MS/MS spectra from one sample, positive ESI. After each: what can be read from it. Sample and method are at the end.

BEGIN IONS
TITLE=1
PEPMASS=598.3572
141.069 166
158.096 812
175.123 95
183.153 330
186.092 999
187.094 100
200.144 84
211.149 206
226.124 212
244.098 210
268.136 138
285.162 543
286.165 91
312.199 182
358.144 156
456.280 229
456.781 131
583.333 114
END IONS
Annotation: Candidate ion formulas, none certain: C31H52NO10+ (86% of fragment height). Eluted at 3.1 min.

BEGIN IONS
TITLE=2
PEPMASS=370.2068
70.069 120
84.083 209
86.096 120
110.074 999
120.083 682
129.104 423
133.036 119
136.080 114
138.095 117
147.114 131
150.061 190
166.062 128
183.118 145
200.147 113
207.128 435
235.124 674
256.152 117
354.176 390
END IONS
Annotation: Tentative composition C16H28N5O5+. This spectrum alone may not be enough to confirm it. Confidence 0.58. Eluted at 3.2 min.
Peak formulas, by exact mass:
- m/z 86.096 C5H12N+
- m/z 147.114 C6H15N2O2+
- m/z 256.152 C13H22NO4+
- m/z 354.176 C15H24N5O5+ (CH4 lost)

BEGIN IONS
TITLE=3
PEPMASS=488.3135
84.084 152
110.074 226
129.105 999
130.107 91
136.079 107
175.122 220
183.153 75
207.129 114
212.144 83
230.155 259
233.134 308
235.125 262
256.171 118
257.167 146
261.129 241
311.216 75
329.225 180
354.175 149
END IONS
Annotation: Tentative composition C23H48NNaO6P+. This spectrum alone may not be enough to confirm it. Eluted at 2.9 min.

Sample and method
Organism: Mus musculus
Acquired on: impact
Method: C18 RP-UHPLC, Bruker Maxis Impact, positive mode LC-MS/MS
Keywords: GNPS, Metabolomics, mus musculus
